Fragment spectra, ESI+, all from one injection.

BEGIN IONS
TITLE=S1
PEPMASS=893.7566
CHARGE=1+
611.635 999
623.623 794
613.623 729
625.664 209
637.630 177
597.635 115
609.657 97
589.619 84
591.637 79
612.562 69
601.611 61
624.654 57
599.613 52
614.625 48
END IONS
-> Composition C56H102NaO6+; not identified further. This scan alone may not settle the call. RT = 28.0 min

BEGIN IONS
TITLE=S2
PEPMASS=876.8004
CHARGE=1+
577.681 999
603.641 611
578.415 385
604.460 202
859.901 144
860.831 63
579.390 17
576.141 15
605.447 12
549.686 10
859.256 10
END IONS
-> Composition C55H106NO6+; not identified further. This scan alone may not settle the call. RT = 28.1 min

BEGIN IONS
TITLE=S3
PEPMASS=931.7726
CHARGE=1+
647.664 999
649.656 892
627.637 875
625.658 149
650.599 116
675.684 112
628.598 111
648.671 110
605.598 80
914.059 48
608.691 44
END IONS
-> Composition C59H104NaO6+; not identified further. This scan alone may not settle the call. RT = 28.1 min

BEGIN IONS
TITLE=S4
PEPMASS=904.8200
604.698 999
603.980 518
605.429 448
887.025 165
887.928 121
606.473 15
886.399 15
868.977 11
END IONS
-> Ion formula probably C57H108NO6+. What was isolated is the M+2 isotope of that ion. RT = 28.1 min

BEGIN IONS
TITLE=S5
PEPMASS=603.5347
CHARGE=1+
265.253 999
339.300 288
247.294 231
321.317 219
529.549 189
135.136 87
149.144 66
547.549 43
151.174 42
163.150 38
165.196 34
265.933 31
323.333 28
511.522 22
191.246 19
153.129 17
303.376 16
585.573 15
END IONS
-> Ion formula probably C39H71O4+. Confidence 0.80. RT = 28.1 min.
Peak assignments: m/z 265.253 C18H33O+; m/z 321.317 C22H41O+

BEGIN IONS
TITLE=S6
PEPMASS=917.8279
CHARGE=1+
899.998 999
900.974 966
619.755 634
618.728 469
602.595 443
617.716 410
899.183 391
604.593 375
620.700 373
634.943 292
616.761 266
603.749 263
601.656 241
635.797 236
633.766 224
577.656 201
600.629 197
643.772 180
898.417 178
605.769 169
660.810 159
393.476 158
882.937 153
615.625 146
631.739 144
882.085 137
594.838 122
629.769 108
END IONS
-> Ion formula probably C57H109N2O6+. This scan alone may not settle the call. RT = 28.1 min

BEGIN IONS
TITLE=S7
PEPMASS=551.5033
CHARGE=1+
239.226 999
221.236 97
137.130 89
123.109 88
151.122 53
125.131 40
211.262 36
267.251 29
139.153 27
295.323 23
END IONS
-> Composition C35H67O4+; not identified further. This scan alone may not settle the call. RT = 28.2 min

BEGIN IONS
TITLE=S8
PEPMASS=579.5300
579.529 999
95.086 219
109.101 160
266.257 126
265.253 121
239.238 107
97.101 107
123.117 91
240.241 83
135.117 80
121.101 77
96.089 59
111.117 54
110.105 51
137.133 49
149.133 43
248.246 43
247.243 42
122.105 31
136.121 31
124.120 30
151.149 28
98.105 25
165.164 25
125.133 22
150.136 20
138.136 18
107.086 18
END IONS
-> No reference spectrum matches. No formula scored well. Low-mass fragments fit 165.164 C12H21+, 151.149 C11H19+, 149.133 C11H17+, 137.133 C10H17+, 135.117 C10H15+, 125.133 C9H17+, 123.117 C9H15+, 121.101 C9H13+, 111.117 C8H15+, 109.101 C8H13+, 107.086 C8H11+, 97.101 C7H13+, 95.086 C7H11+. RT = 28.2 min

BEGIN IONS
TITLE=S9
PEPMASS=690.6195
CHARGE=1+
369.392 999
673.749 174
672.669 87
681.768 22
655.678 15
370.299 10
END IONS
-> Ion formula probably C47H80NO2+. Much of the strong signal is not assigned to this ion. RT = 28.2 min

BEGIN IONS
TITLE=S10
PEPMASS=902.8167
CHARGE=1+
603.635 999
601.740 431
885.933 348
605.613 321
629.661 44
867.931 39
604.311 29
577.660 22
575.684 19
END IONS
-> Ion formula probably C57H108NO6+. This scan alone may not settle the call. Confidence 0.74. RT = 28.2 min.
Peak assignments: m/z 629.661 C44H85O+

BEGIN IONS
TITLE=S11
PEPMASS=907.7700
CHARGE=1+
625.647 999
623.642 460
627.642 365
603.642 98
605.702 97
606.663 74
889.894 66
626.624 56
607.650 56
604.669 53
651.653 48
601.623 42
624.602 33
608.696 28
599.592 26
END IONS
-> C57H104NaO6+; most likely C57H104O6 as [M+Na]+. No structure assigned. Likely class: Glycerolipids. This scan alone may not settle the call. Confidence 0.91. RT = 28.2 min.
Peak assignments: m/z 603.642 C42H83O+; m/z 625.647 C41H85O3+

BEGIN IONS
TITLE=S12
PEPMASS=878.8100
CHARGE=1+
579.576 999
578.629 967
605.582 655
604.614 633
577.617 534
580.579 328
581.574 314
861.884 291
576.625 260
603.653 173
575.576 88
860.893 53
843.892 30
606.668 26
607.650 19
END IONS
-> Ion formula probably C55H106NO6+. What was isolated is the M+2 isotope of that ion. RT = 28.3 min

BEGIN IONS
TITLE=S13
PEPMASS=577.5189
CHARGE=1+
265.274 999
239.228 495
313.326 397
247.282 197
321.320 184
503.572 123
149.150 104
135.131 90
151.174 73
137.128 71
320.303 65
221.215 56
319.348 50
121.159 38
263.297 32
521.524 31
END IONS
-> Composition C37H69O4+; not identified further. This scan alone may not settle the call. RT = 28.3 min

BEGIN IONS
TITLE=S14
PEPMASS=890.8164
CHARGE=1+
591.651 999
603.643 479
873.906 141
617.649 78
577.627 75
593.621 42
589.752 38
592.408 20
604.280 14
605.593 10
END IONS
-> Composition C56H108NO6+; not identified further. This scan alone may not settle the call. RT = 28.3 min

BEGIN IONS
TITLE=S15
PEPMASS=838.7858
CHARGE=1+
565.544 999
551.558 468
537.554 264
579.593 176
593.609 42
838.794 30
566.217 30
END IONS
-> Ion formula probably C52H104NO6+. Confidence 0.85. RT = 28.4 min

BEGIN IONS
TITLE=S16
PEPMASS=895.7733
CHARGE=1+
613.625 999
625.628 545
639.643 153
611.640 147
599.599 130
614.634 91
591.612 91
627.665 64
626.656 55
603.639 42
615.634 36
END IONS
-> C56H104NaO6+; most likely C56H104O6 as [M+Na]+. No structure assigned. Likely class: Glycerolipids. This scan alone may not settle the call. Confidence 0.92. RT = 28.5 min.
Peak assignments: m/z 599.599 C38H79O4+; m/z 613.625 C41H82NaO+

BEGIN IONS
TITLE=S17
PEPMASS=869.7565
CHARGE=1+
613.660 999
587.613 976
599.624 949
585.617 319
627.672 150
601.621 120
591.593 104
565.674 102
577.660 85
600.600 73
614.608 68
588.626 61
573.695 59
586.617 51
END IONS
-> C54H102NaO6+; most likely C54H102O6 as [M+Na]+. No structure assigned. Likely class: Glycerolipids. This scan alone may not settle the call. Confidence 0.88. RT = 28.5 min

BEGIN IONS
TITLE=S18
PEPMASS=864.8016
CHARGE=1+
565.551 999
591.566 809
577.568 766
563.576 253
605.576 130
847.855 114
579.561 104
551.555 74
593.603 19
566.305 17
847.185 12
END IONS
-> Ion formula probably C54H106NO6+. This scan alone may not settle the call. RT = 28.5 min

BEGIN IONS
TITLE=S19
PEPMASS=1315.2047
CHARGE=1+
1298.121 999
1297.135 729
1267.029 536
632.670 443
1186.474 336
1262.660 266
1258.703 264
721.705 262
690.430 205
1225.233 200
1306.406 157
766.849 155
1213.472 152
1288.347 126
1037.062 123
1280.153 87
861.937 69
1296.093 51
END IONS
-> Ion formula probably C90H156NO4+. Another ion of the same compound would help confirm this. RT = 28.5 min

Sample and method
Source: Homo sapiens
Mass spectrometer: LTQ Velos ETD
Preparation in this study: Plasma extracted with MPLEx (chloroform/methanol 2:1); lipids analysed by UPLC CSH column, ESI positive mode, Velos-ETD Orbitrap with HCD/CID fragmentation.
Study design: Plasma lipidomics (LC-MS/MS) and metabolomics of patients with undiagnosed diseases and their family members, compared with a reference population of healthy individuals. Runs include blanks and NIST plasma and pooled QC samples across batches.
Method: LC-MS/MS lipidomics, positive mode
Material: blood plasma
Title: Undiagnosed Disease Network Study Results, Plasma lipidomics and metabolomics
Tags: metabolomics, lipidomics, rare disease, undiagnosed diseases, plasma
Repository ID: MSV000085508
